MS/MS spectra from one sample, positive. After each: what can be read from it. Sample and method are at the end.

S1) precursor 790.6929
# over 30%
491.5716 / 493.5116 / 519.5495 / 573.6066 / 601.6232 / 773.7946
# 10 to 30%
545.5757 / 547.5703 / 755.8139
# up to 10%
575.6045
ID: The ion is C49H92NO6+. This scan alone may not settle the call. RT = 1565 s

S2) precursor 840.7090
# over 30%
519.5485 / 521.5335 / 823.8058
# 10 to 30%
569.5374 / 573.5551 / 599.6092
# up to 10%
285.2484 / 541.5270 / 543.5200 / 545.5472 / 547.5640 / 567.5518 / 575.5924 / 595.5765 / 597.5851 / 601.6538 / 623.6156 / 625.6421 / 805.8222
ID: Tentative composition C53H94NO6+. RT = 1567 s

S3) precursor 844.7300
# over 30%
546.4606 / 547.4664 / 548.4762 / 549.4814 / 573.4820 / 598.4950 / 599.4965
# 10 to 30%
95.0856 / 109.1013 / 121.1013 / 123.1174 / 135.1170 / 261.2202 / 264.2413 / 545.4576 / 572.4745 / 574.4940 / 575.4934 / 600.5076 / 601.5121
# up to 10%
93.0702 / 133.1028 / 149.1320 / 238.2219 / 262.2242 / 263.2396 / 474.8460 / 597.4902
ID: The ion is C53H96NO6+. What was isolated is the M+2 isotope of that ion. RT = 1580 s

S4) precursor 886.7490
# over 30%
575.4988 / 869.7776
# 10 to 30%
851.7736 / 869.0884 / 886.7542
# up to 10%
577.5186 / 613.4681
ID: Tentative composition C55H100NO7+. This scan alone may not settle the call. RT = 1581 s

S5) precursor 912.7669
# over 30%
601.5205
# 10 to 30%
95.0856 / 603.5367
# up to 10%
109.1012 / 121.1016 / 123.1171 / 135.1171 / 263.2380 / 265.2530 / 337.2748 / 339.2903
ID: Tentative composition C57H102NO7+. RT = 1584 s.
Peak formulas, by exact mass: 603.5367 = C39H71O4+; 601.5205 = C39H69O4+; 339.2903 = C21H39O3+; 337.2748 = C21H37O3+; 265.2530 = C18H33O+; 263.2380 = C18H31O+; 135.1171 = C10H15+; 123.1171 = C9H15+; 121.1016 = C9H13+; 109.1012 = C8H13+; 95.0856 = C7H11+

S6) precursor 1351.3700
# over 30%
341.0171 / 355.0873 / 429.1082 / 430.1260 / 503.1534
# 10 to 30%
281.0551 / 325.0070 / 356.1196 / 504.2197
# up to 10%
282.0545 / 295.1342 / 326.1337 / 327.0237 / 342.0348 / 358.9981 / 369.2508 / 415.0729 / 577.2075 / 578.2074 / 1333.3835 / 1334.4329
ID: Likely siloxane background ion. This scan alone may not settle the call. RT = 1587 s

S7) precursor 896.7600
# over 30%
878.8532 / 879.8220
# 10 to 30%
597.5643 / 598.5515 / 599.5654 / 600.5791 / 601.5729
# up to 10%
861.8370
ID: Tentative composition C57H100NO6+. What was isolated is the M+2 isotope of that ion. RT = 1588 s

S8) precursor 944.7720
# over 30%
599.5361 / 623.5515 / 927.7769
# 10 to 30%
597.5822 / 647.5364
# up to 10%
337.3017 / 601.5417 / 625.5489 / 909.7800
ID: The ion is C61H102NO6+. This scan alone may not settle the call. RT = 1591 s

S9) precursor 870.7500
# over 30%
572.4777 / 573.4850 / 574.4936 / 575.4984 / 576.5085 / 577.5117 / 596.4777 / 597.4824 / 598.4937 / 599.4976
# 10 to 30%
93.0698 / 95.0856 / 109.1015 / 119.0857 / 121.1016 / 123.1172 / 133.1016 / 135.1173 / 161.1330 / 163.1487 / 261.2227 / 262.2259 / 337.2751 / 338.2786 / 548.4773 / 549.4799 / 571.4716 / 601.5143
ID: The ion is C55H100NO6+. This scan alone may not settle the call. RT = 1593 s

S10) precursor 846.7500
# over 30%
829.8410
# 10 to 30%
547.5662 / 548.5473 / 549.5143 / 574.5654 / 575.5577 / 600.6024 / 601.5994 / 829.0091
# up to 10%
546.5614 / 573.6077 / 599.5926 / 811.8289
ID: Tentative composition C53H98NO6+. What was isolated is the M+2 isotope of that ion. RT = 1606 s

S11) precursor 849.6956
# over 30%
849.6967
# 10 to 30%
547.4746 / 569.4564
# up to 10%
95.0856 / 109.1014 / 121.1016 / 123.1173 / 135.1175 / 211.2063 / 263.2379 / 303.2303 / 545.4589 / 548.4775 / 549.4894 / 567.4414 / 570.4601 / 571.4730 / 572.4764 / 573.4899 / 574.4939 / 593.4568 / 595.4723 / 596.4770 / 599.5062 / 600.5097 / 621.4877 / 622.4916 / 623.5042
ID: Tentative composition C53H94NaO6+. RT = 1608 s.
Peak formulas, by exact mass: 849.6967 = C53H94NaO6+ (precursor); 621.4877 = C39H66NaO4+; 599.5062 = C39H67O4+; 593.4568 = C37H62NaO4+; 573.4899 = C37H65O4+; 549.4894 = C35H65O4+; 547.4746 = C35H63O4+; 545.4589 = C35H61O4+; 303.2303 = C18H32NaO2+; 263.2379 = C18H31O+; 211.2063 = C14H27O+; 135.1175 = C10H15+; 123.1173 = C9H15+; 121.1016 = C9H13+; 109.1014 = C8H13+; 95.0856 = C7H11+

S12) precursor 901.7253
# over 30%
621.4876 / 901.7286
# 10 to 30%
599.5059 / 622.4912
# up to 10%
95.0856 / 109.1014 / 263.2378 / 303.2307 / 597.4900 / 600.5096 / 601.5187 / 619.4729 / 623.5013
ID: Tentative composition C57H98NaO6+. RT = 1612 s.
Peak formulas, by exact mass: 901.7286 = C57H98NaO6+ (precursor); 599.5059 = C39H67O4+; 597.4900 = C39H65O4+; 303.2307 = C18H32NaO2+; 263.2378 = C18H31O+; 109.1014 = C8H13+; 95.0856 = C7H11+

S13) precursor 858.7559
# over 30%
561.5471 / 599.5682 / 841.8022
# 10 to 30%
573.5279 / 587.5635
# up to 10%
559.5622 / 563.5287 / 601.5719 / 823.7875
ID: Tentative composition C54H100NO6+. This scan alone may not settle the call. RT = 1623 s

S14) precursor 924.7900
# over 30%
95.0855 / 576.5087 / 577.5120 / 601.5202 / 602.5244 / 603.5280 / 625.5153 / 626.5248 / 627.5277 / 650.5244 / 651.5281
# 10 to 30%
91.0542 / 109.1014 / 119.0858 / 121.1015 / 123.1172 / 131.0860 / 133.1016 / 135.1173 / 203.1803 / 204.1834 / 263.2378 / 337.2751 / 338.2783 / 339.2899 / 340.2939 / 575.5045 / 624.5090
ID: The ion is C59H104NO6+. What was isolated is the M+2 isotope of that ion. RT = 1630 s

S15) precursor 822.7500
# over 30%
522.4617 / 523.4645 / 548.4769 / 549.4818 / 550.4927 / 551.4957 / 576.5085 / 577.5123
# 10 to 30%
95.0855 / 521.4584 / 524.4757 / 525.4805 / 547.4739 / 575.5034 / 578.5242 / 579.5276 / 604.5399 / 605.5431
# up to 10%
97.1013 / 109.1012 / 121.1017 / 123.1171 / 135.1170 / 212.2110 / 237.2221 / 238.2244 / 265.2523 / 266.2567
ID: Tentative composition C51H98NO6+. What was isolated is the M+2 isotope of that ion. RT = 1631 s

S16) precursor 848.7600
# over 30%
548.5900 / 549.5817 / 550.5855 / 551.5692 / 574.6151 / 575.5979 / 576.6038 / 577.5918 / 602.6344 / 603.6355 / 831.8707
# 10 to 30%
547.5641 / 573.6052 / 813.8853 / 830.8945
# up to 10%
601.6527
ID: Tentative composition C53H100NO6+. What was isolated is the M+2 isotope of that ion. RT = 1634 s

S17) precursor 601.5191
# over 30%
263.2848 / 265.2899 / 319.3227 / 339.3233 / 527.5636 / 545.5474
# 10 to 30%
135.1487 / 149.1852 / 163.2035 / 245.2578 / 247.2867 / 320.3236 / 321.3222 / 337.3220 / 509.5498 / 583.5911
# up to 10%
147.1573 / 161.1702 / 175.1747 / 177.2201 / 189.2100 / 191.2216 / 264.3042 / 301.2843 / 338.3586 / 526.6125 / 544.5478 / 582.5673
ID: Tentative composition C39H69O4+. RT = 1636 s

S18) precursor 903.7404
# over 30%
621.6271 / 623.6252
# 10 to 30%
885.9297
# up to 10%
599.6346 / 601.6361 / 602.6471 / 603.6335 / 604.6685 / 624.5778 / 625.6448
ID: The ion is C57H100NaO6+. This scan alone may not settle the call. RT = 1642 s

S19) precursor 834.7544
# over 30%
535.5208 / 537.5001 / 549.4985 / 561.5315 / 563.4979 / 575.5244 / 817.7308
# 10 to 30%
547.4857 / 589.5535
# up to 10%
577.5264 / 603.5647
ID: The ion is C52H100NO6+. This scan alone may not settle the call. RT = 1646 s

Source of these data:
Mass spectrometer: LTQ Velos ETD
Method: LC-MS/MS lipidomics positive mode
Run type: pooled QC
Title: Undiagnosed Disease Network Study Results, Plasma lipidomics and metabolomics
